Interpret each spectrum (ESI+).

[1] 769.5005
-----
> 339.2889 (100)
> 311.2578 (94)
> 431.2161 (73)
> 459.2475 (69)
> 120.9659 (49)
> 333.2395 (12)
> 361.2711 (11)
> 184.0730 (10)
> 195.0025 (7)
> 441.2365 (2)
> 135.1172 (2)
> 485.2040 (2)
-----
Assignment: Tentative composition C40H75NaO10P+. Observed at 2473 s.
Fragment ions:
  195.0025: C3H9NaO6P+
  311.2578: C19H35O3+
  333.2395: C19H34NaO3+
  339.2889: C21H39O3+
  361.2711: C21H38NaO3+
  431.2161: C19H37NaO7P+
  459.2475: C21H41NaO7P+

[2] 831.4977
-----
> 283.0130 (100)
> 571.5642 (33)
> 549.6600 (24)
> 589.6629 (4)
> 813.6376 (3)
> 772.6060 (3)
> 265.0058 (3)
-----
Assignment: C41H77NaO13P+; most likely C41H77O13P as [M+Na]+. No structure assigned. This scan alone may not settle the call. Observed at 2554 s.
Fragment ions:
  571.5642: C36H75O4+

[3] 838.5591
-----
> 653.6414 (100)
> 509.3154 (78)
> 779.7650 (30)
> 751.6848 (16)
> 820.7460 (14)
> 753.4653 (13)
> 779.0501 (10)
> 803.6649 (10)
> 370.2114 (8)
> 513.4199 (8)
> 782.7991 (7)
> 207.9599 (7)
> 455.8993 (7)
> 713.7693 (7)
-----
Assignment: Tentative composition C46H81NO10P+. This scan alone may not settle the call. Some main peaks are unassigned, so the spectrum may be mixed. Observed at 2467 s.

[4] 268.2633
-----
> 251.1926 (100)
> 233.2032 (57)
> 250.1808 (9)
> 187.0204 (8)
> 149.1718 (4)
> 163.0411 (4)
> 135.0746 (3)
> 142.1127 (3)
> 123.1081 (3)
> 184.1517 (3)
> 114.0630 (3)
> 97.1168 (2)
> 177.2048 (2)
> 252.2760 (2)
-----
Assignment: The ion is C17H34NO+. This scan alone may not settle the call. Some main peaks are unassigned, so the spectrum may be mixed. Observed at 2477 s.

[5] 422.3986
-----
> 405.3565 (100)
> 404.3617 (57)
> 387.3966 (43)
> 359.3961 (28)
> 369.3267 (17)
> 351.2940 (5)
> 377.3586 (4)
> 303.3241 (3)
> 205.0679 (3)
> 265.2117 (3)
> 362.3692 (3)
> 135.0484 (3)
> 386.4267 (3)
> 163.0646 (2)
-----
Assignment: Tentative composition C27H52NO2+. This scan alone may not settle the call. Observed at 2521 s.

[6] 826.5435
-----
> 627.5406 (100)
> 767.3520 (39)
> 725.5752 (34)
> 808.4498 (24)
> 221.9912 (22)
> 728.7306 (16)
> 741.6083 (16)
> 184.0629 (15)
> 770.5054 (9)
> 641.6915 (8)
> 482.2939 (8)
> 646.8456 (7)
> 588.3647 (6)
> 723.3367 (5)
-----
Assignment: The ion is C41H81NO13P+. This ion alone may not settle the call. Observed at 2556 s.

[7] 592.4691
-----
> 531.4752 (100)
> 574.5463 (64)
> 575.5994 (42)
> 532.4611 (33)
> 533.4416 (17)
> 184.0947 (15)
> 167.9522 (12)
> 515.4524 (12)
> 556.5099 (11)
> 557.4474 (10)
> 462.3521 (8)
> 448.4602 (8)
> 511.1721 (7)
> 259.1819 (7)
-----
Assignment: The ion is C32H67NO6P+. This scan alone may not settle the call. Observed at 2543 s.

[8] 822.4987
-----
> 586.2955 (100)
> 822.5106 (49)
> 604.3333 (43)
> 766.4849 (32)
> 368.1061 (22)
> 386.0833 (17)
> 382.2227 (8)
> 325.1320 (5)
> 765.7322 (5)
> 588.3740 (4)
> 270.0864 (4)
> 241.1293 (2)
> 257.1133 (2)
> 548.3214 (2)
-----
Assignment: Tentative composition C44H72NO13+. Observed at 2551 s.
Fragment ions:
  368.1061: C27H14NO+
  382.2227: C20H32NO6+
  386.0833: C16H18O11+•
  586.2955: C29H46O12+•
  588.3740: C30H54NO10+
  604.3333: C29H50NO12+
  766.4849: C42H70O12+•

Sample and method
Source: Homo sapiens
Instrument: LTQ Orbitrap Velos
Run details: time: 7 hours; method: lipidomics, positive mode; material: Calu-3 2B4 cells; treatment: MERS-CoV delta4b mutant infection
Study: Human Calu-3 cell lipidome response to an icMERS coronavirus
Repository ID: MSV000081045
